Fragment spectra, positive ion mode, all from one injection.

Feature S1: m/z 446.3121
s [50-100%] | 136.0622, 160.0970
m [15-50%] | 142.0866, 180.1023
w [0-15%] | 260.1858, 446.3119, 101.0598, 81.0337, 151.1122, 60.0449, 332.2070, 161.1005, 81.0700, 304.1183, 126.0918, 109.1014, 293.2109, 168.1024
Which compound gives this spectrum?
Best ion formula, uncertain: C23H44NO7+. Another ion of the same compound would help confirm this. Eluted at 3.6 min.
Peak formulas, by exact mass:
- 60.0449 C2H6NO+
- 81.0337 C5H5O+
- 81.0700 C6H9+
- 101.0598 C5H9O2+
- 109.1014 C8H13+
- 126.0918 C7H12NO+
- 142.0866 C7H12NO2+
- 151.1122 C10H15O+
- 160.0970 C7H14NO3+
- 168.1024 C9H14NO2+
- 180.1023 C10H14NO2+
- 260.1858 C13H26NO4+ (loss of C10H18O3)
- 332.2070 C16H30NO6+ (loss of C7H14O)
- 446.3119 C23H44NO7+ precursor

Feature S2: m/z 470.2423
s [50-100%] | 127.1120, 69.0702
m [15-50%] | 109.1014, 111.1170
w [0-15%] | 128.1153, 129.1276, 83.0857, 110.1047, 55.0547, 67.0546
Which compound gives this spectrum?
Best ion formula, uncertain: C20H40NO9S+. Another ion of the same compound would help confirm this. Eluted at 3.6 min.
Peak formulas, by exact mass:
- 69.0702 C5H9+
- 109.1014 C8H13+
- 111.1170 C8H15+
- 127.1120 C8H15O+
- 129.1276 C8H17O+

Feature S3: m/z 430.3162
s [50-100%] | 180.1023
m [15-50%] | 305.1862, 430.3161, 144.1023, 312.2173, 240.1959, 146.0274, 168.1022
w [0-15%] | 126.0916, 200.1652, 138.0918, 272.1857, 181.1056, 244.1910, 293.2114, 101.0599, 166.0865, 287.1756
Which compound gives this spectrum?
Best ion formula, uncertain: C23H44NO6+. Eluted at 3.7 min.
Peak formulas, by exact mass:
- 101.0599 C5H9O2+
- 126.0916 C7H12NO+
- 138.0918 C8H12NO+
- 144.1023 C7H14NO2+
- 166.0865 C9H12NO2+
- 168.1022 C9H14NO2+
- 180.1023 C10H14NO2+
- 200.1652 C11H22NO2+
- 240.1959 C14H26NO2+ (loss of C9H18O4)
- 244.1910 C13H26NO3+ (loss of C10H18O3)
- 272.1857 C14H26NO4+ (loss of C9H18O2)
- 312.2173 C17H30NO4+ (loss of C6H14O2)
- 430.3161 C23H44NO6+ precursor

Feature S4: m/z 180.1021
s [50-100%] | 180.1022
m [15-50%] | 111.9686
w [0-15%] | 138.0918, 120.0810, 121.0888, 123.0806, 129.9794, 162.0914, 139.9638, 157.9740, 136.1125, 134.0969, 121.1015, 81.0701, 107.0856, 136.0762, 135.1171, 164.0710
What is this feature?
Ion formula C10H14NO2+; adduct and structure open. Eluted at 3.8 min.
Peak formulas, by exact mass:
- 81.0701 C6H9+ (loss of C4H5NO2)
- 107.0856 C8H11+ (loss of C2H3NO2)
- 120.0810 C8H10N+ (loss of C2H4O2)
- 121.0888 C8H11N+•
- 121.1015 C9H13+ (loss of CHNO2)
- 123.0806 C8H11O+ (loss of C2H3NO)
- 134.0969 C9H12N+ (loss of CH2O2)
- 136.0762 C8H10NO+ (loss of C2H4O)
- 136.1125 C9H14N+ (loss of CO2)
- 138.0918 C8H12NO+ (loss of C2H2O)
- 162.0914 C10H12NO+ (loss of H2O)
- 164.0710 C9H10NO2+ (loss of CH4)
- 180.1022 C10H14NO2+ precursor

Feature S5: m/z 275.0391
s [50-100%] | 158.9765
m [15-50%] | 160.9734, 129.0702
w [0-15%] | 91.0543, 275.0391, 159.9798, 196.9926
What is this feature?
Best ion formula, uncertain: C16H13Cl2+. Eluted at 3.8 min.
Peak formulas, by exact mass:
- 91.0543 C7H7+ (loss of C9H6Cl2)
- 129.0702 C10H9+ (loss of C6H4Cl2)
- 158.9765 C7H5Cl2+ (loss of C9H8)
- 275.0391 C16H13Cl2+ precursor

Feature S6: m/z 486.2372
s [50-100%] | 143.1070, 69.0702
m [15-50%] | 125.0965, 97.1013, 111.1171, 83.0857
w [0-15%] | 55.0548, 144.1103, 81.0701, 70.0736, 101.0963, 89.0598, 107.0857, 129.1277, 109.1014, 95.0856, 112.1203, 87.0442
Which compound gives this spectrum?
Ranked ion formulas (unconfirmed): C20H40NO10S+ (88% of fragment height). Fragments with one fitting formula: 143.1070 C8H15O2+, 125.0965 C8H13O+, 111.1171 C8H15+, 97.1013 C7H13+, 83.0857 C6H11+, 81.0701 C6H9+, 69.0702 C5H9+, 55.0548 C4H7+. Eluted at 3.8 min.

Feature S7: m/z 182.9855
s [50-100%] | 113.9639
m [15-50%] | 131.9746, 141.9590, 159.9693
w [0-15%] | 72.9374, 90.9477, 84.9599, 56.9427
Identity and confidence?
Reads as inorganic or metal-containing ion. Eluted at 3.9 min.

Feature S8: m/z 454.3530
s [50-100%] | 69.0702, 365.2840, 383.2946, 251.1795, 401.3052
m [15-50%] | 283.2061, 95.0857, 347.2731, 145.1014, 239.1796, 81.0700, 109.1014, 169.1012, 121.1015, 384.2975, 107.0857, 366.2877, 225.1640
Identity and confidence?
C26H48NO5+; most likely C26H44O5 as [M+NH4]+. No structure assigned. Class: Steroids and steroid derivatives. Eluted at 3.9 min.
Peak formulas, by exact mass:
- 69.0702 C5H9+
- 81.0700 C6H9+
- 95.0857 C7H11+
- 107.0857 C8H11+
- 109.1014 C8H13+
- 121.1015 C9H13+
- 145.1014 C11H13+
- 169.1012 C13H13+
- 225.1640 C17H21+
- 239.1796 C18H23+
- 365.2840 C26H37O+ (loss of H11NO4)
- 383.2946 C26H39O2+ (loss of H9NO3)
- 401.3052 C26H41O3+ (loss of 2 H2O + NH3)

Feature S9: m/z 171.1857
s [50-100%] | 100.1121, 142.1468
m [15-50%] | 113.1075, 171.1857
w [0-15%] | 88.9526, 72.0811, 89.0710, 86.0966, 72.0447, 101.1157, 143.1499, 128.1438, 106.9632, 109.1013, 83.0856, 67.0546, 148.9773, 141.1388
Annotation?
C10H23N2+; most likely C10H22N2 as [M+H]+. No structure assigned. Eluted at 3.9 min.
Candidates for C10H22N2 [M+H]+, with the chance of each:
- N,N,N',N'-tetraethylethene-1,2-diamine, CCN(C=CN(CC)CC)CC 0.17
- something else 0.83
Peak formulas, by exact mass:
- 72.0811 C4H10N+ (loss of C6H13N)
- 86.0966 C5H12N+ (loss of C5H11N)
- 100.1121 C6H14N+ (loss of C4H9N)
- 113.1075 C6H13N2+ (loss of C4H10)
- 128.1438 C8H18N+ (loss of C2H5N)
- 171.1857 C10H23N2+ precursor

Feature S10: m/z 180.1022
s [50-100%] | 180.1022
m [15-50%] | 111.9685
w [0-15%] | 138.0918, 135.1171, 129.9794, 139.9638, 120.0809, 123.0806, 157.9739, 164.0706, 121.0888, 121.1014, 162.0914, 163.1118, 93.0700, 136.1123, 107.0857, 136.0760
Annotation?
Ion formula C10H14NO2+; adduct and structure open. Eluted at 4.0 min.

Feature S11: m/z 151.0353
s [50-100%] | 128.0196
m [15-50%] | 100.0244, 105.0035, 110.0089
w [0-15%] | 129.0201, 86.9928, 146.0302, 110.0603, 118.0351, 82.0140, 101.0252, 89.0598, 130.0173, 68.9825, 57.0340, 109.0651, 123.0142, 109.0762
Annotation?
Reads as magnesium adduct ion (MgC5H7N2O2+). Eluted at 4.3 min.

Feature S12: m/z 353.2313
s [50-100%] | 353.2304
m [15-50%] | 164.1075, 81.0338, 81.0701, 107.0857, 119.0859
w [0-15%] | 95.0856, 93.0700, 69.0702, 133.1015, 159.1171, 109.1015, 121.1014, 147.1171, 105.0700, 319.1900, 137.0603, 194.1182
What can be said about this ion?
Fragments with one fitting formula: 164.1075 C10H14NO+, 159.1171 C12H15+, 147.1171 C11H15+, 137.0603 C8H9O2+, 133.1015 C10H13+, 121.1014 C9H13+, 119.0859 C9H11+, 109.1015 C8H13+, 107.0857 C8H11+, 105.0700 C8H9+, 95.0856 C7H11+, 93.0700 C7H9+, 81.0701 C6H9+, 81.0338 C5H5O+, 69.0702 C5H9+. Eluted at 4.3 min.

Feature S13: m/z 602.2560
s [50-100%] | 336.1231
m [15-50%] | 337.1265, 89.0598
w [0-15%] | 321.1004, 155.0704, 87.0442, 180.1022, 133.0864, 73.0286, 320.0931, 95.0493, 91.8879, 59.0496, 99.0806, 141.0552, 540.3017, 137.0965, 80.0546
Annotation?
Fragments with one fitting formula: 155.0704 C8H11O3+, 133.0864 C6H13O3+, 89.0598 C4H9O2+, 87.0442 C4H7O2+. Commonly read as 89.0598 (polyethylene glycol unit), though other structures fit. Eluted at 4.3 min.

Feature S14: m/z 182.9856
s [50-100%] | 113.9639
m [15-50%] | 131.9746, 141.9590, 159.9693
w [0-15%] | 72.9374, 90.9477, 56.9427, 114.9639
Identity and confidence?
Reads as inorganic or metal-containing ion. Eluted at 4.3 min.

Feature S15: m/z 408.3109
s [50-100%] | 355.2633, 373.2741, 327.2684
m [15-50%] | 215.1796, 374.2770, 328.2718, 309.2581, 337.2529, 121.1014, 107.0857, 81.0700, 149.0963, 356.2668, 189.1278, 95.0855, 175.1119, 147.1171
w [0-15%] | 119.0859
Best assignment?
[M+NH4]+ of C24H38O4; best candidate, uncertain: 12-Ketolithocholic acid, CC(CCC(=O)O)C1CCC2C3CCC4CC(O)CCC4(C)C3CC(=O)C12C. Eluted at 4.4 min.
Candidates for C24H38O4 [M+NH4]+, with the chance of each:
- 12-Ketolithocholic acid, CC(CCC(=O)O)C1CCC2C3CCC4CC(O)CCC4(C)C3CC(=O)C12C 0.55
- 7beta-Hydroxy-12-oxo-5beta-cholan-24-oic Acid, CC(CCC(=O)O)C1CCC2C3C(O)CC4CCCCC4(C)C3CC(=O)C12C 0.07
- 3a,7k-chenodeoxy-cholic-acid, CC(CCC(=O)O)C1CCC2C3C(=O)CC4CC(O)CCC4(C)C3CCC12C 0.06
- something else 0.32
Peak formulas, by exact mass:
- 81.0700 C6H9+
- 95.0855 C7H11+
- 107.0857 C8H11+
- 119.0859 C9H11+
- 121.1014 C9H13+
- 147.1171 C11H15+
- 149.0963 C10H13O+
- 175.1119 C12H15O+
- 189.1278 C13H17O+
- 215.1796 C16H23+ (loss of C8H19NO4)
- 309.2581 C23H33+ (loss of CH9NO4)
- 327.2684 C23H35O+ (loss of CH7NO3)
- 337.2529 C24H33O+ (loss of H9NO3)
- 355.2633 C24H35O2+ (loss of 2 H2O + NH3)
- 373.2741 C24H37O3+ (loss of H2O + NH3)

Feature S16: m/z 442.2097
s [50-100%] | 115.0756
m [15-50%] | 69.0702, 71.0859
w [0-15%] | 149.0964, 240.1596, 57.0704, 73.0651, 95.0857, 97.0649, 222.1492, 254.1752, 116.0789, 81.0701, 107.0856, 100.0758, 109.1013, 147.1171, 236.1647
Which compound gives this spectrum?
C18H36NO9S+; most likely C18H32O9S as [M+NH4]+. No structure assigned. Eluted at 4.4 min.
Peak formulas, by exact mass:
- 57.0704 C4H9+
- 69.0702 C5H9+
- 71.0859 C5H11+
- 73.0651 C4H9O+
- 81.0701 C6H9+
- 95.0857 C7H11+
- 97.0649 C6H9O+
- 107.0856 C8H11+
- 115.0756 C6H11O2+
- 149.0964 C10H13O+
- 222.1492 C13H20NO2+
- 240.1596 C13H22NO3+
- 254.1752 C14H24NO3+ (loss of C4H12O6S)

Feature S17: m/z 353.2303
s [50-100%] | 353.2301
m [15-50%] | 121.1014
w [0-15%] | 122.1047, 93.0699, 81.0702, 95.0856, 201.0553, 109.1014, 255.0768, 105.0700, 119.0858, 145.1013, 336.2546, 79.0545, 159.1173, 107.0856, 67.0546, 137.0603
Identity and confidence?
Best ion formula, uncertain: C18H34NaO5+. This scan alone may not settle the call. Eluted at 4.4 min.
Peak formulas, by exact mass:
- 67.0546 C5H7+
- 79.0545 C6H7+
- 81.0702 C6H9+
- 93.0699 C7H9+
- 95.0856 C7H11+
- 105.0700 C8H9+
- 107.0856 C8H11+
- 109.1014 C8H13+
- 119.0858 C9H11+
- 121.1014 C9H13+
- 137.0603 C8H9O2+
- 145.1013 C11H13+
- 159.1173 C12H15+ (loss of C6H19NaO5)
- 353.2301 C18H34NaO5+ precursor

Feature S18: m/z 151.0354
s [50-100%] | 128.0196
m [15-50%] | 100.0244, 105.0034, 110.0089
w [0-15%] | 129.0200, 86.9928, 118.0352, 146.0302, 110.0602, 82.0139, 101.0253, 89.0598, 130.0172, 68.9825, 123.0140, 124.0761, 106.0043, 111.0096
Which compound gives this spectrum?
Reads as magnesium adduct ion (MgC5H7N2O2+). Eluted at 4.4 min.

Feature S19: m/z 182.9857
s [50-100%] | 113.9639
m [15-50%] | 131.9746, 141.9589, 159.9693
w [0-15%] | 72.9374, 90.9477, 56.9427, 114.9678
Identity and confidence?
Reads as inorganic or metal-containing ion. Eluted at 4.5 min.

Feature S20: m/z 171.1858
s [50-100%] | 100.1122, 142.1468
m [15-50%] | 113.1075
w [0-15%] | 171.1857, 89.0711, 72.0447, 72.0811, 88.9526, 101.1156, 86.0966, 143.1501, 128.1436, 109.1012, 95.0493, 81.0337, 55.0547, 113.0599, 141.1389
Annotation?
C10H23N2+; most likely C10H22N2 as [M+H]+. No structure assigned. Eluted at 4.5 min.
Candidates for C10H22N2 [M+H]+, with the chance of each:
- N,N,N',N'-tetraethylethene-1,2-diamine, CCN(C=CN(CC)CC)CC 0.17
- something else 0.83
Peak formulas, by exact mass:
- 55.0547 C4H7+ (loss of C6H16N2)
- 72.0811 C4H10N+ (loss of C6H13N)
- 86.0966 C5H12N+ (loss of C5H11N)
- 100.1122 C6H14N+ (loss of C4H9N)
- 113.1075 C6H13N2+ (loss of C4H10)
- 128.1436 C8H18N+ (loss of C2H5N)
- 171.1857 C10H23N2+ precursor

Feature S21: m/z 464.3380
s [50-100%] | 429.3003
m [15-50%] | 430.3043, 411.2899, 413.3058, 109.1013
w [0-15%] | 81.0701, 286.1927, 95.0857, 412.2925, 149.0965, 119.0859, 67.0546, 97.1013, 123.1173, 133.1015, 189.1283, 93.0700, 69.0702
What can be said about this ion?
Best ion formula, uncertain: C27H46NO5+. Eluted at 4.5 min.
Peak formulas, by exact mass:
- 67.0546 C5H7+
- 69.0702 C5H9+
- 81.0701 C6H9+
- 93.0700 C7H9+
- 95.0857 C7H11+
- 97.1013 C7H13+
- 109.1013 C8H13+
- 119.0859 C9H11+
- 123.1173 C9H15+
- 133.1015 C10H13+
- 149.0965 C10H13O+
- 189.1283 C13H17O+
- 286.1927 C19H26O2+•
- 411.2899 C27H39O3+ (loss of 2 H2O + NH3)
- 429.3003 C27H41O4+ (loss of H2O + NH3)

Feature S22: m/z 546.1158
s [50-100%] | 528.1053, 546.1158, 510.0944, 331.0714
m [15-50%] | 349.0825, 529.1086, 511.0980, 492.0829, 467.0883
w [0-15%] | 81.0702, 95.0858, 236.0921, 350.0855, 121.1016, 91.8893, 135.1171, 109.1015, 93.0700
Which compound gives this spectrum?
Precursor loses H2O to 528.1053, 2 H2O to 510.0944. Fragments with one fitting formula: 135.1171 C10H15+, 121.1016 C9H13+, 109.1015 C8H13+, 95.0858 C7H11+, 93.0700 C7H9+, 81.0702 C6H9+. Eluted at 4.5 min.

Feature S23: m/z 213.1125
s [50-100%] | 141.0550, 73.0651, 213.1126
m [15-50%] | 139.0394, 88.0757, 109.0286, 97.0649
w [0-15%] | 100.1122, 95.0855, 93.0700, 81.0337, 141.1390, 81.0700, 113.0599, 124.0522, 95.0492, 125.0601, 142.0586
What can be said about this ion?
C11H17O4+; most likely C11H16O4 as [M+H]+. No structure assigned. Eluted at 4.6 min.
Peak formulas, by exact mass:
- 73.0651 C4H9O+ (loss of C7H8O3)
- 81.0337 C5H5O+ (loss of C6H12O3)
- 81.0700 C6H9+ (loss of C5H8O4)
- 93.0700 C7H9+ (loss of C4H8O4)
- 95.0492 C6H7O+ (loss of C5H10O3)
- 95.0855 C7H11+ (loss of C4H6O4)
- 97.0649 C6H9O+ (loss of C5H8O3)
- 109.0286 C6H5O2+ (loss of C5H12O2)
- 113.0599 C6H9O2+ (loss of C5H8O2)
- 125.0601 C7H9O2+ (loss of C4H8O2)
- 139.0394 C7H7O3+ (loss of C4H10O)
- 141.0550 C7H9O3+ (loss of C4H8O)
- 213.1126 C11H17O4+ precursor

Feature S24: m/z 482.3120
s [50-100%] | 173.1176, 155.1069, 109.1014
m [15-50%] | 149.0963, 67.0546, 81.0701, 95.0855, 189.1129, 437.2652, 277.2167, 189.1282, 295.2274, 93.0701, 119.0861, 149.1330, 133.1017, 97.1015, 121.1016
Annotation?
Ranked ion formulas (unconfirmed): C26H44NO7+ (96% of fragment height). Assuming C26H44NO7+: main product ions: 295.2274 C18H31O3+, 277.2167 C18H29O2+, 189.1282 C13H17O+, 189.1129 C9H17O4+, 173.1176 C9H17O3+, 155.1069 C9H15O2+, 149.1330 C11H17+, 149.0963 C10H13O+, 133.1017 C10H13+, 121.1016 C9H13+, 119.0861 C9H11+, 109.1014 C8H13+, 97.1015 C7H13+, 95.0855 C7H11+, 93.0701 C7H9+, 81.0701 C6H9+, 67.0546 C5H7+. Eluted at 4.6 min.

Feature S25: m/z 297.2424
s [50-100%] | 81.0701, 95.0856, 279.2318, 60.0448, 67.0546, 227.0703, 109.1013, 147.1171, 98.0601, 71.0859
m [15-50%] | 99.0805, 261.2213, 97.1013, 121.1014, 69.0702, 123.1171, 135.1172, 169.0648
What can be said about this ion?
A weak lead: FA 18:2;O, C18H32O3, [M+H]+. Eluted at 4.7 min.
Peak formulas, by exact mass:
- 67.0546 C5H7+
- 69.0702 C5H9+
- 71.0859 C5H11+
- 81.0701 C6H9+
- 95.0856 C7H11+
- 97.1013 C7H13+
- 99.0805 C6H11O+ (loss of C12H22O2)
- 109.1013 C8H13+ (loss of C10H20O3)
- 121.1014 C9H13+ (loss of C9H20O3)
- 123.1171 C9H15+ (loss of C9H18O3)
- 135.1172 C10H15+ (loss of C8H18O3)
- 147.1171 C11H15+ (loss of C7H18O3)
- 261.2213 C18H29O+ (loss of 2 H2O)
- 279.2318 C18H31O2+ (loss of H2O)

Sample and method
Source: Homo sapiens
MS platform: Q Exactive
Preparation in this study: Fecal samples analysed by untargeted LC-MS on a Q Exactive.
Clinical group: inflammatory bowel disease
Material: feces
Study: IBD Stool Samples Metabolomics
MassIVE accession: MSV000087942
